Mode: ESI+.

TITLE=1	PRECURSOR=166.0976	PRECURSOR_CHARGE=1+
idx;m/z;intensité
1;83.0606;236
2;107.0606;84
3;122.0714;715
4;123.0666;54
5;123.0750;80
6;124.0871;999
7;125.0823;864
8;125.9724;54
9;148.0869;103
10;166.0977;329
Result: Likely formula C8H11N3O ([M+H]+, ion C8H12N3O+). (p = 0.88). RT = 397 s.
Structure candidates for C8H11N3O [M+H]+, most likely first: N-[(2-methylpyrimidin-4-yl)methyl]acetamide, CC(=O)NCc1ccnc(C)n1: 5%; CC(=O)Cc1cnc(C)nc1N (in silico): 5%; Cc1ncc(CCC=O)c(N)n1 (in silico): 3%; something else: 87%
Peak formulas, by exact mass: 83.0606: C4H7N2+ (loss of C4H5NO); 107.0606: C6H7N2+ (loss of C2H5NO); 122.0714: C6H8N3+ (loss of C2H4O); 124.0871: C6H10N3+ (loss of C2H2O); 148.0869: C8H10N3+ (loss of H2O); 166.0977: C8H12N3O+ (precursor)

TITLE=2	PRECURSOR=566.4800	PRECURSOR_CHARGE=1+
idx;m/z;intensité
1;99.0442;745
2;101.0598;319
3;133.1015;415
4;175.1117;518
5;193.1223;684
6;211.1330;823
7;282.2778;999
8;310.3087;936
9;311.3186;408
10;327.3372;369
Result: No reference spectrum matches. No formula scored well. By mass alone: 133.1015 C10H13+, 101.0598 C5H9O2+, 99.0442 C5H7O2+. RT = 397 s

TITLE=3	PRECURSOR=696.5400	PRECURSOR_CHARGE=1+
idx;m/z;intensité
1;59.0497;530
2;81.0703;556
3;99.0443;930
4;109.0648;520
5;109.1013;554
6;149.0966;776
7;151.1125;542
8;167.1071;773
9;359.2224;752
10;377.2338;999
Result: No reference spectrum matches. Tentative formulas, best first: C40H74NO8+, score 0.81. The first would be C40H73NO8 as [M+H]+. Under C40H74NO8+: fragments: 377.2338 C22H33O5+, 359.2224 C22H31O4+, 167.1071 C10H15O2+, 151.1125 C10H15O+, 149.0966 C10H13O+, 109.1013 C8H13+, 109.0648 C7H9O+, 99.0443 C5H7O2+, 81.0703 C6H9+, 59.0497 C3H7O+. RT = 398 s

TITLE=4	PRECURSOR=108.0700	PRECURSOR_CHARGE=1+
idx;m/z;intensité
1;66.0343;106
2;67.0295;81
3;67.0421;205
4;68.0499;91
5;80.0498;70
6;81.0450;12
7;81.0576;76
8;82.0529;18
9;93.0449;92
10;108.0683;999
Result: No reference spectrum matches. No formula scored well. By mass alone: 93.0449 C5H5N2+, 81.0450 C4H5N2+, 80.0498 C5H6N+, 68.0499 C4H6N+, 67.0295 C3H3N2+, 66.0343 C4H4N+. RT = 399 s

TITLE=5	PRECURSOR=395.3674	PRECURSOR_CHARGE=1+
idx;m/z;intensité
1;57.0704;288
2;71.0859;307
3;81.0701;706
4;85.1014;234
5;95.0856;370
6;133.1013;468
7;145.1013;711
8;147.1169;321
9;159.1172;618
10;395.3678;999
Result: Likely formula C29H50O2 ([M+H-2H2O]+, ion C29H47+). Likely class: Steroids and steroid derivatives. (p = 0.86). RT = 399 s.
Peak formulas, by exact mass: 57.0704: C4H9+; 71.0859: C5H11+; 81.0701: C6H9+; 85.1014: C6H13+; 95.0856: C7H11+; 133.1013: C10H13+; 145.1013: C11H13+; 147.1169: C11H15+; 159.1172: C12H15+; 395.3678: C29H47+ (precursor)

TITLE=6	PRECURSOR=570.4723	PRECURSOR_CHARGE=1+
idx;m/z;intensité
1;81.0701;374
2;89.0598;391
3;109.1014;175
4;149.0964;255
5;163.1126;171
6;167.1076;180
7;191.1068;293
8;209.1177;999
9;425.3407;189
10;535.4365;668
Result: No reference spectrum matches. No formula scored well. Losses from the precursor: H2O + NH3 to 535.4365. By mass alone: 167.1076 C10H15O2+, 163.1126 C11H15O+, 149.0964 C10H13O+, 109.1014 C8H13+, 89.0598 C4H9O2+, 81.0701 C6H9+. Often a marker: 89.0598 (polyethylene glycol unit); isomers are possible. RT = 399 s

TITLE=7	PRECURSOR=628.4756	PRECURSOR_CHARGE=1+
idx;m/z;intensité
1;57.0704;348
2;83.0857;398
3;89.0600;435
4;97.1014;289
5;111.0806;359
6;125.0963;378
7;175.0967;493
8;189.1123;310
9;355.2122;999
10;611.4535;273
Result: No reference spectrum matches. Tentative formulas, best first: C35H66NO8+, score 0.25. By mass alone: 111.0806 C7H11O+, 97.1014 C7H13+, 89.0600 C4H9O2+, 83.0857 C6H11+, 57.0704 C4H9+. Often a marker: 89.0600 (polyethylene glycol unit); isomers are possible. RT = 399 s

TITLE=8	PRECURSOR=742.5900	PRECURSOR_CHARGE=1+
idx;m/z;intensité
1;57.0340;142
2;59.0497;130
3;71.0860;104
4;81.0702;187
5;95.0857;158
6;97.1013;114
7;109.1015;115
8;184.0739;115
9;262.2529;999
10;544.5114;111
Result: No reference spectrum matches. Tentative formulas, best first: C46H81NO4P+, score 0.16. By mass alone: 109.1015 C8H13+, 97.1013 C7H13+, 95.0857 C7H11+, 81.0702 C6H9+, 71.0860 C5H11+, 59.0497 C3H7O+, 57.0340 C3H5O+. RT = 400 s

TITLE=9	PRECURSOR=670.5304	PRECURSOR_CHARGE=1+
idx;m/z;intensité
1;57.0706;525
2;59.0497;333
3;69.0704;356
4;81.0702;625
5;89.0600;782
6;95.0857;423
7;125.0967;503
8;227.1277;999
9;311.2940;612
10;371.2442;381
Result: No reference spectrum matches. No formula scored well. By mass alone: 95.0857 C7H11+, 89.0600 C4H9O2+, 81.0702 C6H9+, 69.0704 C5H9+, 59.0497 C3H7O+, 57.0706 C4H9+. Often a marker: 89.0600 (polyethylene glycol unit); isomers are possible. RT = 400 s

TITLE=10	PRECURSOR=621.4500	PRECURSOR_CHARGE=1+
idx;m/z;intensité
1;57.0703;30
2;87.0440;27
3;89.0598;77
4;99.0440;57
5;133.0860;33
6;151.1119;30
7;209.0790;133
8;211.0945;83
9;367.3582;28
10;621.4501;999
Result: Likely formula C38H62O5 ([M+Na]+, ion C38H62NaO5+). Another ion of the same compound would help confirm this. (p = 0.72). RT = 402 s.
Peak formulas, by exact mass: 57.0703: C4H9+; 87.0440: C4H7O2+; 99.0440: C5H7O2+; 151.1119: C10H15O+; 209.0790: C9H14NaO4+; 211.0945: C9H16NaO4+; 367.3582: C24H47O2+; 621.4501: C38H62NaO5+ (precursor)

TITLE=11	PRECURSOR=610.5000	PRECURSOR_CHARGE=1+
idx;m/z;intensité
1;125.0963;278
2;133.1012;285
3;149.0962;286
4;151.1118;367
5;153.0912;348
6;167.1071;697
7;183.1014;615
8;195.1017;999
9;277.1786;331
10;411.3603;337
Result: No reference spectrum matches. No formula scored well. By mass alone: 133.1012 C10H13+. RT = 404 s

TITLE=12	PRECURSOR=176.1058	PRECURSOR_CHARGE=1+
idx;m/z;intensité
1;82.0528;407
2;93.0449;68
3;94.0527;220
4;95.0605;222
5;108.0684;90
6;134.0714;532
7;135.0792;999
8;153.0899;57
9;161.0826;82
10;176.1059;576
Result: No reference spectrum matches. No formula scored well. By mass alone: 134.0714 C7H8N3+. RT = 404 s

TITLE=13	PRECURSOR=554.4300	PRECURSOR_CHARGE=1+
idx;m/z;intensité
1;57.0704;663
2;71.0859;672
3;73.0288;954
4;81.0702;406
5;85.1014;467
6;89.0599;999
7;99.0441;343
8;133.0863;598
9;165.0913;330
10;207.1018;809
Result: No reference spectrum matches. No formula scored well. By mass alone: 133.0863 C6H13O3+, 89.0599 C4H9O2+, 85.1014 C6H13+, 81.0702 C6H9+, 73.0288 C3H5O2+, 71.0859 C5H11+, 57.0704 C4H9+. Often a marker: 133.0863 (polyethylene glycol unit), 89.0599 (polyethylene glycol unit); isomers are possible. RT = 404 s

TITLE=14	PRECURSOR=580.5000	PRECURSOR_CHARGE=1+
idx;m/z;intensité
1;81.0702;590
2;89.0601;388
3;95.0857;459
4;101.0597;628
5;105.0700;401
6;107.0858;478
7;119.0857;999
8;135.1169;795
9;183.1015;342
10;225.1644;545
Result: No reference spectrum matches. No formula scored well. By mass alone: 135.1169 C10H15+, 119.0857 C9H11+, 107.0858 C8H11+, 105.0700 C8H9+, 95.0857 C7H11+, 89.0601 C4H9O2+, 81.0702 C6H9+. Often a marker: 89.0601 (polyethylene glycol unit); isomers are possible. RT = 405 s

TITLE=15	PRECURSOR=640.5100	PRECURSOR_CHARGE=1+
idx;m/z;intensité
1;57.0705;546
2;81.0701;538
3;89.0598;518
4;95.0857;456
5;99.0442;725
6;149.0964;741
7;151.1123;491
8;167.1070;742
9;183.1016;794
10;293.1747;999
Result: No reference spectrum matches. No formula scored well. By mass alone: 151.1123 C10H15O+, 149.0964 C10H13O+, 99.0442 C5H7O2+, 95.0857 C7H11+, 89.0598 C4H9O2+, 81.0701 C6H9+, 57.0705 C4H9+. Often a marker: 89.0598 (polyethylene glycol unit); isomers are possible. RT = 405 s

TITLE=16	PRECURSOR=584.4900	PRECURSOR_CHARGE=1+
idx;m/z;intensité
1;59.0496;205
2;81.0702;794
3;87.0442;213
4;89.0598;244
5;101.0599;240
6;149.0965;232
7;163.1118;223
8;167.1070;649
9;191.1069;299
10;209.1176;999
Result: Tentative composition C34H66NO6+. Another ion of the same compound would help confirm this. (p = 0.61). RT = 406 s.
Peak formulas, by exact mass: 59.0496: C3H7O+; 81.0702: C6H9+; 87.0442: C4H7O2+; 101.0599: C5H9O2+; 149.0965: C10H13O+; 163.1118: C11H15O+; 167.1070: C10H15O2+; 191.1069: C12H15O2+; 209.1176: C12H17O3+

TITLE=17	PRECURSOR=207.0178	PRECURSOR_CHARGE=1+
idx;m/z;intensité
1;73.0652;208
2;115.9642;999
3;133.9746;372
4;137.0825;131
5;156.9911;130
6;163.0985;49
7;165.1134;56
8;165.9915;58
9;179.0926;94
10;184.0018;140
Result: Reads as inorganic or metal-containing ion. A better scan would help confirm this. (p = 0.78). RT = 407 s

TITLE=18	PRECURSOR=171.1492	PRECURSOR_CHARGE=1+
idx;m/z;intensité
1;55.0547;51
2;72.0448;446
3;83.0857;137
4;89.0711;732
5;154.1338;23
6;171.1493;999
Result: Likely formula C9H18N2O ([M+H]+, ion C9H19N2O+). (p = 0.90). RT = 407 s.
Structure candidates for C9H18N2O [M+H]+, most likely first: 3-Cyclohexyl-1,1-dimethylurea, CN(C)C(=O)NC1CCCCC1: 28%; something else: 72%
Peak formulas, by exact mass: 55.0547: C4H7+; 72.0448: C3H6NO+ (loss of C6H13N); 83.0857: C6H11+ (loss of C3H8N2O); 89.0711: C3H9N2O+ (loss of C6H10); 171.1493: C9H19N2O+ (precursor)

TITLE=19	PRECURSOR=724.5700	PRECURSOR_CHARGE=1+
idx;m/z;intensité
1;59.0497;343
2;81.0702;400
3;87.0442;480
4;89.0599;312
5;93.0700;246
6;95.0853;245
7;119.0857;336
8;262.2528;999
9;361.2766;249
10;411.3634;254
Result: A weak lead: HexCer 36:3;O2, C42H77NO8, [M+H]+. (p = 0.59). RT = 408 s.
Peak formulas, by exact mass: 59.0497: C3H7O+; 81.0702: C6H9+; 87.0442: C4H7O2+; 93.0700: C7H9+; 95.0853: C7H11+; 119.0857: C9H11+; 262.2528: C18H32N+; 361.2766: C26H35N+•

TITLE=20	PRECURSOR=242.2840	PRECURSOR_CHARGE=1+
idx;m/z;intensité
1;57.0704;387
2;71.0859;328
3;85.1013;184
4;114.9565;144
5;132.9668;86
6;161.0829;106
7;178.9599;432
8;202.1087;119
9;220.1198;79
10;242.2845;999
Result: The ion is C16H36N+. May be an in-source fragment. RT = 408 s

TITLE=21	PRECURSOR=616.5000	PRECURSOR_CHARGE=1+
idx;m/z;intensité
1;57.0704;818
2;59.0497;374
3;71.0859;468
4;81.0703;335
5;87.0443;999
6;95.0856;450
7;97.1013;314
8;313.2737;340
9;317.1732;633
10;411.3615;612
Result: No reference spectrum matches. No formula scored well. By mass alone: 97.1013 C7H13+, 95.0856 C7H11+, 87.0443 C4H7O2+, 81.0703 C6H9+, 71.0859 C5H11+, 59.0497 C3H7O+, 57.0704 C4H9+. RT = 408 s

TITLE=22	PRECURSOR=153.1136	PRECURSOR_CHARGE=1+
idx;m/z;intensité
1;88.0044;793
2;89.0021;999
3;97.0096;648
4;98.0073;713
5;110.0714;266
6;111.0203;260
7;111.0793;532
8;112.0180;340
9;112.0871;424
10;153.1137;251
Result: Tentative composition C7H13N4+. Some main peaks are unassigned, so the spectrum may be mixed. RT = 409 s

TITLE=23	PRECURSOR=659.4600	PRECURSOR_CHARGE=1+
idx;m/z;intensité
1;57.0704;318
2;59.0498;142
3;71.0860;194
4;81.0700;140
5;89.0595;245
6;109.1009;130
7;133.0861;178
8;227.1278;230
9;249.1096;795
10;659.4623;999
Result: Tentative composition C36H64N2NaO7+. The call may need more than this one scan. (p = 0.65). RT = 410 s.
Peak formulas, by exact mass: 57.0704: C4H9+; 59.0498: C3H7O+; 71.0860: C5H11+; 81.0700: C6H9+; 109.1009: C8H13+; 227.1278: C12H19O4+; 659.4623: C36H64N2NaO7+ (precursor)

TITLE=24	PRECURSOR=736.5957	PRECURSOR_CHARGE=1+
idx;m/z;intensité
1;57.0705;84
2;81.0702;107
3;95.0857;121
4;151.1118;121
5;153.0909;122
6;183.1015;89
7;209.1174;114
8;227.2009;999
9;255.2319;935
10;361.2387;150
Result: Likely formula C40H78O10 ([M+NH4]+, ion C40H82NO10+). A better scan would help confirm this. (p = 0.79). RT = 410 s.
Structure candidates for C40H78O10 [M+NH4]+, most likely first: CCCCCCCCCCCCCC(=O)OCCOCCOCCOCCOCCOCCOCCOC(=O)CCCCCCCCCCC (in silico): 14%; something else: 86%
Peak formulas, by exact mass: 57.0705: C4H9+; 81.0702: C6H9+; 95.0857: C7H11+; 151.1118: C10H15O+; 153.0909: C9H13O2+; 183.1015: C10H15O3+; 209.1174: C12H17O3+; 227.2009: C14H27O2+; 255.2319: C16H31O2+; 361.2387: C22H33O4+

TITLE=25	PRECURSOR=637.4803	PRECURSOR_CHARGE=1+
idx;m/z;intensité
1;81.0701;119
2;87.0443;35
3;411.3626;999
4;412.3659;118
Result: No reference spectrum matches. Tentative formulas, best first: C36H65N2O7+, score 0.24. By mass alone: 81.0701 C6H9+. RT = 410 s

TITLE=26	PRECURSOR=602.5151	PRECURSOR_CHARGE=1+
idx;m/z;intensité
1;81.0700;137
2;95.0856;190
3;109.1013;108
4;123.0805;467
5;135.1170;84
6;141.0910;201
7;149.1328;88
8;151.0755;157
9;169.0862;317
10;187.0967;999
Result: Likely formula C38H64O4 ([M+NH4]+, ion C38H68NO4+). (p = 0.77). RT = 411 s.
Peak formulas, by exact mass: 81.0700: C6H9+; 95.0856: C7H11+; 109.1013: C8H13+; 135.1170: C10H15+; 141.0910: C8H13O2+; 149.1328: C11H17+; 151.0755: C9H11O2+; 169.0862: C9H13O3+; 187.0967: C9H15O4+

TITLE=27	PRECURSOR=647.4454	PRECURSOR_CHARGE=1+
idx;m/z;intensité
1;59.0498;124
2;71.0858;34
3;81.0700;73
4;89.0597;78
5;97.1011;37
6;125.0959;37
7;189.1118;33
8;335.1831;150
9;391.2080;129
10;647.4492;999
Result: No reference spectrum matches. No formula scored well. By mass alone: 97.1011 C7H13+, 89.0597 C4H9O2+, 81.0700 C6H9+, 71.0858 C5H11+, 59.0498 C3H7O+. Often a marker: 89.0597 (polyethylene glycol unit); isomers are possible. RT = 411 s

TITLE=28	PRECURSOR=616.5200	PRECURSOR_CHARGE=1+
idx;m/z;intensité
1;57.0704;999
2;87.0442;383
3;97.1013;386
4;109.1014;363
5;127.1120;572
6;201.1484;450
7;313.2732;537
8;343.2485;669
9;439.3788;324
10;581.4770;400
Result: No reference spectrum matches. No formula scored well. By mass alone: 127.1120 C8H15O+, 109.1014 C8H13+, 97.1013 C7H13+, 87.0442 C4H7O2+, 57.0704 C4H9+. RT = 412 s

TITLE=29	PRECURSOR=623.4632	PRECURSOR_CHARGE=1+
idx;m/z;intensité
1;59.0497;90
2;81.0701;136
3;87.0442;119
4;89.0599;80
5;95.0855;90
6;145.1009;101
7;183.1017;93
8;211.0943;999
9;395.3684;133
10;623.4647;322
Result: Tentative composition C38H64NaO5+. Another ion of the same compound would help confirm this. (p = 0.68). RT = 413 s.
Peak formulas, by exact mass: 59.0497: C3H7O+; 81.0701: C6H9+; 87.0442: C4H7O2+; 95.0855: C7H11+; 145.1009: C11H13+; 183.1017: C10H15O3+; 211.0943: C9H16NaO4+; 395.3684: C29H47+; 623.4647: C38H64NaO5+ (precursor)

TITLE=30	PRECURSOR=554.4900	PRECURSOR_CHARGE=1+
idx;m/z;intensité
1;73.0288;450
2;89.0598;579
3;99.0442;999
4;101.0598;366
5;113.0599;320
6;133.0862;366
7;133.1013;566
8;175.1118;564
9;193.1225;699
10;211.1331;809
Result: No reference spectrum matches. No formula scored well. By mass alone: 133.1013 C10H13+, 133.0862 C6H13O3+, 113.0599 C6H9O2+, 101.0598 C5H9O2+, 99.0442 C5H7O2+, 89.0598 C4H9O2+, 73.0288 C3H5O2+. Often a marker: 133.0862 (polyethylene glycol unit), 89.0598 (polyethylene glycol unit); isomers are possible. RT = 413 s

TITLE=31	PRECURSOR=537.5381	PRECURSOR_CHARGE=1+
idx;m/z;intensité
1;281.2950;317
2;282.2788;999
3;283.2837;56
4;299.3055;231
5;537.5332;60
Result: [M+H]+ of C34H68N2O2; a weak lead is N-[2-(hexadecanoylamino)ethyl]hexadecanamide, CCCCCCCCCCCCCCCC(=O)NCCNC(=O)CCCCCCCCCCCCCCC or something close to it. Likely class: Fatty Acyls. (p = 0.68). RT = 415 s.
Structure candidates for C34H68N2O2 [M+H]+, most likely first: N-[2-(hexadecanoylamino)ethyl]hexadecanamide, CCCCCCCCCCCCCCCC(=O)NCCNC(=O)CCCCCCCCCCCCCCC: 68%; something else: 32%
Peak formulas, by exact mass: 281.2950: C18H37N2+; 282.2788: C18H36NO+; 299.3055: C18H39N2O+; 537.5332: C34H69N2O2+ (precursor)

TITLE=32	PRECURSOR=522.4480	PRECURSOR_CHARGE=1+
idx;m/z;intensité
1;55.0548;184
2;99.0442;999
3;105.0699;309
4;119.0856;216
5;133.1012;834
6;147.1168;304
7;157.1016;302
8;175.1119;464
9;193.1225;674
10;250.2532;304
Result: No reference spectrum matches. No formula scored well. By mass alone: 157.1016 C12H13+, 147.1168 C11H15+, 133.1012 C10H13+, 119.0856 C9H11+, 105.0699 C8H9+, 99.0442 C5H7O2+, 55.0548 C4H7+. RT = 416 s

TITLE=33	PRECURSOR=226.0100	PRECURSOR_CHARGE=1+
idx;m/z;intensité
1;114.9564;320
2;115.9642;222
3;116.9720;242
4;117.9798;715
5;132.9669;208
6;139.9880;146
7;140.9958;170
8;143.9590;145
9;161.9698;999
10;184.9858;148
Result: Reads as inorganic or metal-containing ion. (p = 0.80). RT = 416 s

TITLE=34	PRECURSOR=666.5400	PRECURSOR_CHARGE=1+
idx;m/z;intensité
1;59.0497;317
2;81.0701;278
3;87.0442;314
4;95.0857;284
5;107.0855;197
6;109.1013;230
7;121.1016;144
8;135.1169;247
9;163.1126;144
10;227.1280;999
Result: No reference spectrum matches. No formula scored well. By mass alone: 163.1126 C11H15O+, 135.1169 C10H15+, 109.1013 C8H13+, 107.0855 C8H11+, 95.0857 C7H11+, 87.0442 C4H7O2+, 81.0701 C6H9+, 59.0497 C3H7O+. RT = 416 s

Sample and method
Organism: Homo sapiens
Instrument: Q Exactive
Preparation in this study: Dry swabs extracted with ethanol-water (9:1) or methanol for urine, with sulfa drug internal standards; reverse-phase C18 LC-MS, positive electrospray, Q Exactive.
Run details: method: C18 positive ESI, Q Exactive; extract: ethanol-water (9:1); material: arm skin; clinical group: healthy
Data set: Amerindians UrbanizationGradient
